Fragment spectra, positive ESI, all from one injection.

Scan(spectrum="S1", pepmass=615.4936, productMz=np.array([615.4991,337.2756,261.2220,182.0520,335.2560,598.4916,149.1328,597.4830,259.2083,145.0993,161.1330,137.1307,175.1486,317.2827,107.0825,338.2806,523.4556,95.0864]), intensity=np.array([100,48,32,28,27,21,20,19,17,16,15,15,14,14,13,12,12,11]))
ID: Best ion formula, uncertain: C39H67O5+. Eluted at 738 s.

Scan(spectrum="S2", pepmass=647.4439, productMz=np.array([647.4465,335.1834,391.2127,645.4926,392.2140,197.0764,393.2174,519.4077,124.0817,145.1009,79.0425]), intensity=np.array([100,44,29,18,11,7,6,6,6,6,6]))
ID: Best ion formula, uncertain: C36H64NaO8+. This scan alone may not settle the call. Eluted at 726 s.

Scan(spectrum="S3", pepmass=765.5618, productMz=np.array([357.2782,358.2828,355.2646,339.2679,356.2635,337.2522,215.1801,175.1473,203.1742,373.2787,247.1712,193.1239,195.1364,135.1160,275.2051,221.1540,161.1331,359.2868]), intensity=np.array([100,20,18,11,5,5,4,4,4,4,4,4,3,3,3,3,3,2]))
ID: Best ion formula, uncertain: C48H77O7+. This scan alone may not settle the call. Confidence 0.79. Eluted at 693 s.

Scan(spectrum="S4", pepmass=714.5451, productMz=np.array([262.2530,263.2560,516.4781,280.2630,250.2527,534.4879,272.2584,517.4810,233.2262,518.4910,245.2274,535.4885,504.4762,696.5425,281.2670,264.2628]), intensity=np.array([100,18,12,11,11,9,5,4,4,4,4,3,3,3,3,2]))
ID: Peaks explained: 280.2630 C18H34NO+, 262.2530 C18H32N+, 250.2527 C17H32N+. Likely formula C40H75NO9 ([M+H]+, ion C40H76NO9+). Confidence 0.99. Eluted at 737 s.

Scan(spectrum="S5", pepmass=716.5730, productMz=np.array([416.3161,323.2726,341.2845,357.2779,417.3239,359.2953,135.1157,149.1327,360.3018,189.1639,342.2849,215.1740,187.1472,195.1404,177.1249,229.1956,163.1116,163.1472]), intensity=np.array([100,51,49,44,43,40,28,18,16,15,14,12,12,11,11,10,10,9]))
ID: Likely formula C44H77NO6 ([M+H]+, ion C44H78NO6+). This scan alone may not settle the call. Confidence 0.74. Eluted at 801 s.
Structure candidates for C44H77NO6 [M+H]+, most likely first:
CCCCCCC(O)CCCCCCCCCCC(=O)OC1CCC2(C)C(CCC3C2CCC2(C)C(C(C)CCC(=O)NCC(=O)O)CCC32)C1 (in silico) (0.12)
not listed (0.88)

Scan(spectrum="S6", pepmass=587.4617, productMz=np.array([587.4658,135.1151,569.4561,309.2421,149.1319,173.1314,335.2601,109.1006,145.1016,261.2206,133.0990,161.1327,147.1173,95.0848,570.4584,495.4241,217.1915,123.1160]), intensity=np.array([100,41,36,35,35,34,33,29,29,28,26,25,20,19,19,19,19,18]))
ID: Assigned ions: 569.4561 C37H61O4+, 309.2421 C19H33O3+. Composition C37H63O5+; not identified further. Class: Glycerolipids. Confidence 0.98. Eluted at 759 s.

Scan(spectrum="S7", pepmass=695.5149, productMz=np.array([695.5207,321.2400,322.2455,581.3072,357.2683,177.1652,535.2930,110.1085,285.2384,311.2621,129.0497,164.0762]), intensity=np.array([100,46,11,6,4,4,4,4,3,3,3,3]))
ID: [M+Na]+ of C42H72O6; a weak lead is CCCCCCCCC=CCCCCCCCC(=O)OC1CCC2(C)C(C1)CC(O)C1C2CC(O)C2(C)C(C(C)CCC(=O)O)CCC12 or something close to it. This ion alone may not settle the call. Confidence 0.54. Eluted at 801 s.

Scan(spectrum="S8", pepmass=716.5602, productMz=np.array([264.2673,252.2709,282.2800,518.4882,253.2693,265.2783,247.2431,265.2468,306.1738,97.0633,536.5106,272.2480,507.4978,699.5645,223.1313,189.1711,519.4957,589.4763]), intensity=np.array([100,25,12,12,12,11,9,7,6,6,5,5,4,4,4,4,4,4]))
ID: A weak lead: HexCer 34:1;O3, C40H77NO9, [M+H]+. This scan alone may not settle the call. Confidence 0.68. Eluted at 781 s.

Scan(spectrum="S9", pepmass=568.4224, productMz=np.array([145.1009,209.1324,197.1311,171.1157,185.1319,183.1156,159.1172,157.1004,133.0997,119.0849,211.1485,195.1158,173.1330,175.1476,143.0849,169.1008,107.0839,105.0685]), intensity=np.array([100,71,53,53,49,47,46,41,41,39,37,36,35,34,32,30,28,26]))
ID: By mass alone: 171.1157 C13H15+, 157.1004 C12H13+, 145.1009 C11H13+. No formula scored well. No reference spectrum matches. Eluted at 709 s.

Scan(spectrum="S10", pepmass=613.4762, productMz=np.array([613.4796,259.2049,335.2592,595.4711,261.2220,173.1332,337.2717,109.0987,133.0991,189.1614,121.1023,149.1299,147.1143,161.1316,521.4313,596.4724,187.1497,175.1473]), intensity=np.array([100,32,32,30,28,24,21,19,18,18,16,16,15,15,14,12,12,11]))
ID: Composition C39H65O5+; not identified further. This scan alone may not settle the call. Eluted at 767 s.

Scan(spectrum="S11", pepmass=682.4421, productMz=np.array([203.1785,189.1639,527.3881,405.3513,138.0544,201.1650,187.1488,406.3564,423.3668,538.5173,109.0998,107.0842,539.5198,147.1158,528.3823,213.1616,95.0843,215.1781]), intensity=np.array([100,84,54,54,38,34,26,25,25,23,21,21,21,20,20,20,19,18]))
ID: Peaks explained: 527.3881 C37H51O2+, 405.3513 C30H45+, 203.1785 C15H23+, 189.1639 C14H21+, 138.0544 C7H8NO2+, 109.0998 C8H13+. [M+H]+ of C44H59NO5; a weak lead is 7-Epizucchini factor A, CC1(COC(=O)c2ccccc2)CCC2(C)CCC3(C)C4=C(CCC3(C)C2C1)C1(C)CCC(OC(=O)c2ccc(N)cc2)C(C)(C)C1CC4O or something close to it. Confidence 0.51. Eluted at 687 s.
Structure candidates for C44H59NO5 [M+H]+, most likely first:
7-Epizucchini factor A, CC1(COC(=O)c2ccccc2)CCC2(C)CCC3(C)C4=C(CCC3(C)C2C1)C1(C)CCC(OC(=O)c2ccc(N)cc2)C(C)(C)C1CC4O (0.25)
not listed (0.75)

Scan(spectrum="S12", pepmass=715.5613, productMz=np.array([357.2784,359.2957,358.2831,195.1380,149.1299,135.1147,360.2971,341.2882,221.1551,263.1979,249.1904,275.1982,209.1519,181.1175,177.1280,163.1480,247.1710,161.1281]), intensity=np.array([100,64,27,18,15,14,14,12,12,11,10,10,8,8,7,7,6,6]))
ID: By mass alone: 163.1480 C12H19+, 161.1281 C7H17N2O2+. No formula scored well. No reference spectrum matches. Eluted at 799 s.

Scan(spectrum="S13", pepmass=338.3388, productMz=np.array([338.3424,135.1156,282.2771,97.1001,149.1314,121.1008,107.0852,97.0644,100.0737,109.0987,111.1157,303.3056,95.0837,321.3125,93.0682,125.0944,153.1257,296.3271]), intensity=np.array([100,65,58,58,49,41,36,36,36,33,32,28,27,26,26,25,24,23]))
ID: Losses from the precursor: C4H8 to 282.2771. Likely formula C22H43NO ([M+H]+, ion C22H44NO+). Eluted at 712 s.

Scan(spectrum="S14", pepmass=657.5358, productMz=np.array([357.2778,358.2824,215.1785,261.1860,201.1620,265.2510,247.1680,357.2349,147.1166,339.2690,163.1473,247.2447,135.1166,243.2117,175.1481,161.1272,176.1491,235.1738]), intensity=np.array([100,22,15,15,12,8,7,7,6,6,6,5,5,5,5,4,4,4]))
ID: By mass alone: 163.1473 C12H19+, 147.1166 C11H15+, 135.1166 C10H15+. No formula scored well. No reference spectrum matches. Eluted at 772 s.

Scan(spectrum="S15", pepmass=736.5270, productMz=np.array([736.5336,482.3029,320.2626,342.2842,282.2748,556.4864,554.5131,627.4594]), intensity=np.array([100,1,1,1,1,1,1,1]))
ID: Composition C40H75NNaO9+; not identified further. This ion alone may not settle the call. Eluted at 738 s.

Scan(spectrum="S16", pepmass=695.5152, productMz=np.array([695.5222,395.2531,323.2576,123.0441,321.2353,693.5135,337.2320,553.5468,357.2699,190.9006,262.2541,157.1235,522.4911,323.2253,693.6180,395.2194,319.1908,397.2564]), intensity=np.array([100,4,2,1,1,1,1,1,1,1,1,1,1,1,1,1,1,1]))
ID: Fragment formulas: 395.2531 C24H36NaO3+, 323.2576 C20H35O3+. Best ion formula, uncertain: C42H72NaO6+. Eluted at 764 s.

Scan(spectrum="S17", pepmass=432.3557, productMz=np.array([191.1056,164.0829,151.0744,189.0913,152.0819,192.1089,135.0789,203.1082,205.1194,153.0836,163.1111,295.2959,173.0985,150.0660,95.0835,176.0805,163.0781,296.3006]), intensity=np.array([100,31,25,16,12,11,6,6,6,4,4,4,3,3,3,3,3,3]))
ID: Ranked ion formulas (unconfirmed): C24H51NO3P+ 0.13. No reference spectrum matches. Eluted at 723 s.

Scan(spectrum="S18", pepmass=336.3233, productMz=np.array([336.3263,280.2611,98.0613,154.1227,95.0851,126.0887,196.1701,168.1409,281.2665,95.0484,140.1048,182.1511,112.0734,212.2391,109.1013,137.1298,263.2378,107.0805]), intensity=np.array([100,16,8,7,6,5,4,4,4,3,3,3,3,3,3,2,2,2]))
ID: Composition C22H42NO+; not identified further. This scan alone may not settle the call. Eluted at 685 s.

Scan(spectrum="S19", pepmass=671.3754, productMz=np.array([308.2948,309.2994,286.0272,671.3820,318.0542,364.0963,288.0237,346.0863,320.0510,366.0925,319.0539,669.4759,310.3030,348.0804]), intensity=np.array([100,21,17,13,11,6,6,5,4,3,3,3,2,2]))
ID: Best ion formula, uncertain: C38H56ClN2O6+. Confidence 0.57. Eluted at 720 s.
Structure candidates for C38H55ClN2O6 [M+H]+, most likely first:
CCCCCCCCC=CCCCCCCCC(=O)NCCOCc1nc(C)c(C(=O)OC)c(-c2ccccc2Cl)c1C(=O)OCC (in silico) (0.21)
not listed (0.79)

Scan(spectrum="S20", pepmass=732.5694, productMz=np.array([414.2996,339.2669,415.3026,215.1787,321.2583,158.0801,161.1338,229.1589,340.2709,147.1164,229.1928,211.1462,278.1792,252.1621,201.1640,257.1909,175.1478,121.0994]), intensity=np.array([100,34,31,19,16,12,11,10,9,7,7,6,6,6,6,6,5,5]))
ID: Main product ions: 414.2996 C26H40NO3+, 339.2669 C24H35O+, 215.1787 C16H23+. Likely formula C44H77NO7 ([M+H]+, ion C44H78NO7+). Confidence 0.86. Eluted at 722 s.
Structure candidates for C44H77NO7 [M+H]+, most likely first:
CCCCCCC(O)CCCCCCCCCCC(=O)OC1CCC2(C)C(CCC3C2CC(O)C2(C)C(C(C)CCC(=O)NCC(=O)O)CCC32)C1 (in silico) (0.16)
not listed (0.84)

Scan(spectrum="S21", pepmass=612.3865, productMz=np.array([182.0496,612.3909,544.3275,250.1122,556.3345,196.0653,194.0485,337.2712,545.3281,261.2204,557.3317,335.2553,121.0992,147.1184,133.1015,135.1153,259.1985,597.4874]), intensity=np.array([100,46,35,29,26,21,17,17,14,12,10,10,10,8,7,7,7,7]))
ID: Losses from the precursor: C5H8 to 544.3275. No formula scored well. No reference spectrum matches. Eluted at 739 s.

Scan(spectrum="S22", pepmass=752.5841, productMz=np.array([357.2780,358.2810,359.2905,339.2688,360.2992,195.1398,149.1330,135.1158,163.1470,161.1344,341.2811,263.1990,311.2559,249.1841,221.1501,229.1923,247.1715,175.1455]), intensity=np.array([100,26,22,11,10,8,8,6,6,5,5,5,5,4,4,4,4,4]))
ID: [M+H]+ of C48H78O6; a weak lead is CC(CCC(=O)O)C1CCC2C3CCC4CC(OC(=O)CCC(C)C5CCC6C7CCC8CC(O)CCC8(C)C7CC(O)C56C)CCC4(C)C3CCC12C or something close to it. What was isolated is the M+1 isotope of that ion. Confidence 0.50. Eluted at 800 s.

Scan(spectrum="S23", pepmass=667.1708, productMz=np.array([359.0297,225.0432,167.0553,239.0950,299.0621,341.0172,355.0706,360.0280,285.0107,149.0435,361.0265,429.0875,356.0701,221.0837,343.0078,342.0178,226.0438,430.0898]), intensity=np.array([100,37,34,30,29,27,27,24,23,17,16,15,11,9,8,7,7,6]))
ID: Reads as siloxane background ion. Confidence 0.95. Eluted at 754 s.

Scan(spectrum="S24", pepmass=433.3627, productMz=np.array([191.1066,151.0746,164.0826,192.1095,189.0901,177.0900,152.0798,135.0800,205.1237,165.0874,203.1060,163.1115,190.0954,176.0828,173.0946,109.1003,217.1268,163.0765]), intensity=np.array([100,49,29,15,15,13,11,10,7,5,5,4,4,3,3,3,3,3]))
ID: Fragments: 191.1066 C12H15O2+, 189.0901 C12H13O2+, 177.0900 C11H13O2+, 151.0746 C9H11O2+. Best ion formula, uncertain: C28H49O3+. Class: Prenol lipids. Confidence 0.62. Eluted at 725 s.
Structure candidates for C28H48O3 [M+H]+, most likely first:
13'-Hydroxy-gamma-tocopherol, Cc1c(O)cc2c(c1C)OC(C)(CCCC(C)CCCC(C)CCCC(C)CO)CC2 (0.10)
Cc1c(O)cc2c(c1C)OC(C)(CCCC(C)CCCC(C)CCCC(C)C)C(O)C2 (in silico) (0.03)
Cc1cc(O)c(C)c2c1OC(C)(CCCC(C)CCCC(C)CCCC(C)CO)CC2 (in silico) (0.03)
not listed (0.84)

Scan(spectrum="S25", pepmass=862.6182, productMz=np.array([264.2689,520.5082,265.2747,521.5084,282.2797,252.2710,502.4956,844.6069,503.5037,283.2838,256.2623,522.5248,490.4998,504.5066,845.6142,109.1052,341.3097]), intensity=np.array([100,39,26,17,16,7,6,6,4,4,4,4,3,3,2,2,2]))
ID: Composition C46H88NO13+; not identified further. Eluted at 757 s.

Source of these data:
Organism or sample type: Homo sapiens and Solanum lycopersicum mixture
Instrument: maXis
Study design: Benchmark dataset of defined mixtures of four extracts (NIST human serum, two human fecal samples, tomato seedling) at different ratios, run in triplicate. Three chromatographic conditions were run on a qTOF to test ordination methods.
Serum percent: 20
Extract: 70/30 methanol/water, SPE Oasis HLB
Material: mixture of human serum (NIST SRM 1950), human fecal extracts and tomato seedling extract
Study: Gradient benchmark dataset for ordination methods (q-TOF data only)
